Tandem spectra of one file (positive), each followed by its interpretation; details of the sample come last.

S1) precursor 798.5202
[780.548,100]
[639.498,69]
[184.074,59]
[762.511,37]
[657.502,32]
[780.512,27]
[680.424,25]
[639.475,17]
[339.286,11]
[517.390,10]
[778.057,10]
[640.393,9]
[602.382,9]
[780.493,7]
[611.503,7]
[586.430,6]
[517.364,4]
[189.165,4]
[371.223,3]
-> Mass differences fit H2O to 780.512, C2H8NO4P to 657.502. Elutes at 4.2 min.

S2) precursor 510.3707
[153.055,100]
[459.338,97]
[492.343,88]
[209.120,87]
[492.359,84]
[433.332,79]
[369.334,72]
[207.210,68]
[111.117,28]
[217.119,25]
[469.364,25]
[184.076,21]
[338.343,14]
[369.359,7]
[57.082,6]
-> Low-mass fragments fit 153.055 C8H9O3+, 111.117 C8H15+. Elutes at 3.5 min.

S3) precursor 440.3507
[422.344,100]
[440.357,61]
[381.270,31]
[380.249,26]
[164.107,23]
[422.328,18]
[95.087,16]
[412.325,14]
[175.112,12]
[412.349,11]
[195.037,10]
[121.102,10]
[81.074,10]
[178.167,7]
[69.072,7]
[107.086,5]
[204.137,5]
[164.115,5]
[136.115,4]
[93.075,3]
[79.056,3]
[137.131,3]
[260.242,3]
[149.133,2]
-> Low-mass fragments fit 121.102 C9H13+, 107.086 C8H11+. Elutes at 3.5 min.

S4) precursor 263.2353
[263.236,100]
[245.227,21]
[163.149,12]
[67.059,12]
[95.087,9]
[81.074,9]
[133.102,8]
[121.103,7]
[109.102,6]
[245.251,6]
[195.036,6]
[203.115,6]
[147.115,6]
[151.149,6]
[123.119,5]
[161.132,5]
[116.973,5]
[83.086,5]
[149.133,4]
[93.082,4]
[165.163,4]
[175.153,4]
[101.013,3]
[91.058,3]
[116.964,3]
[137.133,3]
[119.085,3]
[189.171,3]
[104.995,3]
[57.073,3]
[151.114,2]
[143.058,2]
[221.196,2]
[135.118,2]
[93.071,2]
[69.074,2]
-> Tentative composition C18H31O+. A better scan would help confirm this. Elutes at 4.6 min.

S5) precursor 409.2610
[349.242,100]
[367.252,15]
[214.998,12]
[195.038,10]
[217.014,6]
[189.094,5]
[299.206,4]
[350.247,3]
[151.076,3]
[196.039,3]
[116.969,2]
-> Mass differences fit C2H2O to 367.252, C2H4O2 to 349.242. Ranked ion formulas (unconfirmed): C20H41O6S+, score 0.33. Elutes at 3.5 min.

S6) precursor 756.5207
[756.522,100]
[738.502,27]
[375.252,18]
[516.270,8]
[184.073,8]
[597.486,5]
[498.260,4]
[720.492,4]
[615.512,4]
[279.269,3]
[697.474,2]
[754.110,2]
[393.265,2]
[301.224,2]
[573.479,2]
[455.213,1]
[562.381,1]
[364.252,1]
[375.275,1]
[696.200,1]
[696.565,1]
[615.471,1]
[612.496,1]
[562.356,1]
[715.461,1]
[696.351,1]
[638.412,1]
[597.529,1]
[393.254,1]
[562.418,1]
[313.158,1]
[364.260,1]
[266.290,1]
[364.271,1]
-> Ion formula C41H75NO9P+; adduct and structure open. Elutes at 4.3 min.

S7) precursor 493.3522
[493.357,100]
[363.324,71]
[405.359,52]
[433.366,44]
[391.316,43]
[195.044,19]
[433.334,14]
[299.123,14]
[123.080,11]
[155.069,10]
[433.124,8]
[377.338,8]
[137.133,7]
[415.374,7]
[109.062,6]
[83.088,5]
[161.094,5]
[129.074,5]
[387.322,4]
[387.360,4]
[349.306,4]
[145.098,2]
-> Mass differences fit C2H4O2 to 433.334. Low-mass fragments fit 137.133 C10H17+. Elutes at 4.0 min.

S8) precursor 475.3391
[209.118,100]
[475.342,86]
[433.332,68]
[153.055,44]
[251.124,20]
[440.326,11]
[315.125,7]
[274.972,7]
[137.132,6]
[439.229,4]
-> Mass differences fit C2H2O to 433.332. Low-mass fragments fit 137.132 C10H17+. Ranked ion formulas (unconfirmed): C27H48NaO5+, score 0.11. Elutes at 3.6 min.

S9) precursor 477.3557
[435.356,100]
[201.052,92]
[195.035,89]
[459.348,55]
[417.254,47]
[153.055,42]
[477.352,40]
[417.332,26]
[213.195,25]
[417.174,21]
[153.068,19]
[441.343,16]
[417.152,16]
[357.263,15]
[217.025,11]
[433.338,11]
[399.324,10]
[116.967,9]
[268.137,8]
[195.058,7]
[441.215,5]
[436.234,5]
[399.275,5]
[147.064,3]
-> Tentative composition C29H49O5+. May be an in-source fragment. Elutes at 3.1 min.

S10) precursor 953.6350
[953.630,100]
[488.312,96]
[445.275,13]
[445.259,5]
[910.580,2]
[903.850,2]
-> Tentatively the lipid LPE O-18:1 (C23H48NO6P, [2M+Na]+). Another ion of the same compound would help confirm this. Estimated probability 0.53. Elutes at 3.0 min.

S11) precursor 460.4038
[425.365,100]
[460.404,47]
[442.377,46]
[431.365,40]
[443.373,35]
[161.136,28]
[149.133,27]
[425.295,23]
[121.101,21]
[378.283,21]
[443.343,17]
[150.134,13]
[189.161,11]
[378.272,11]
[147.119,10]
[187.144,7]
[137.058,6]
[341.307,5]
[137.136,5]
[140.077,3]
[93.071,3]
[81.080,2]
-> Low-mass fragments fit 149.133 C11H17+, 121.101 C9H13+. Elutes at 4.3 min.

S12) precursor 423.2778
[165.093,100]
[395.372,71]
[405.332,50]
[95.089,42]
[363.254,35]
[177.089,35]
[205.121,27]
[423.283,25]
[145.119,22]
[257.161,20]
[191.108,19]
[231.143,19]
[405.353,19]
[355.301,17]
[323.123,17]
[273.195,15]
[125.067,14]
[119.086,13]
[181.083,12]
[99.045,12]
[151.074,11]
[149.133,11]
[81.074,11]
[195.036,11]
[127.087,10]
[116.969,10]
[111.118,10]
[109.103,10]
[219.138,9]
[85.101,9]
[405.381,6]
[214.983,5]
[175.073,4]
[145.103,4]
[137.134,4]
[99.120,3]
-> Low-mass fragments fit 149.133 C11H17+, 127.087 C6H11N2O+, 119.086 C9H11+, 111.118 C8H15+, 85.101 C6H13+. Elutes at 4.1 min.

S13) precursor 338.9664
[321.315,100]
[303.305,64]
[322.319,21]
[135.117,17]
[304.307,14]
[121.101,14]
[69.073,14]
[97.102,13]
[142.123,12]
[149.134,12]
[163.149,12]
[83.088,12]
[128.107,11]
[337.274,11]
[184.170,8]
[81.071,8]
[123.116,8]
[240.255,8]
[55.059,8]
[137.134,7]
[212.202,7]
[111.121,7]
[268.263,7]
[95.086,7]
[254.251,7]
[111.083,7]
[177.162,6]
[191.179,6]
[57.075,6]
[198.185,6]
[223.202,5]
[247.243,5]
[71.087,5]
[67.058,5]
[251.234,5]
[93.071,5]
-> Low-mass fragments fit 137.134 C10H17+, 135.117 C10H15+, 121.101 C9H13+, 95.086 C7H11+. Elutes at 4.5 min.

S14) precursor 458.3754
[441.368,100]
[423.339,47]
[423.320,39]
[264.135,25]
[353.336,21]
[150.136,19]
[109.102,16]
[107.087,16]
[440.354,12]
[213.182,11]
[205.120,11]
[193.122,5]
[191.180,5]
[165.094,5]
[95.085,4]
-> Mass differences fit H2O + NH3 to 423.339. Low-mass fragments fit 109.102 C8H13+. Elutes at 4.1 min.

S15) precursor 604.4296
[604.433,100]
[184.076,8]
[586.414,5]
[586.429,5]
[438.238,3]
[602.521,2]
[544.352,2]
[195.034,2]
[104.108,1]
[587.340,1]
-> Probably LPC 24:2, C32H62NO7P, as [M+H]+. Elutes at 3.7 min.

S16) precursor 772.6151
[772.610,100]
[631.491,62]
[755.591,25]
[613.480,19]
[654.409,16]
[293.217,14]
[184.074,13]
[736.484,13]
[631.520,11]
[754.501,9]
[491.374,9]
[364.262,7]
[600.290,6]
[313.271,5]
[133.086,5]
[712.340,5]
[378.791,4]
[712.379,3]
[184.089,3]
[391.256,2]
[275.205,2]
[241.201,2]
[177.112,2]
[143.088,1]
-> Mass differences fit NH3 to 755.591. Low-mass fragments fit 133.086 C6H13O3+. Elutes at 4.1 min.

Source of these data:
Organism listed for the study: Homo sapiens/Rattus norvegicus
This injection: method: QTOF positive mode
Data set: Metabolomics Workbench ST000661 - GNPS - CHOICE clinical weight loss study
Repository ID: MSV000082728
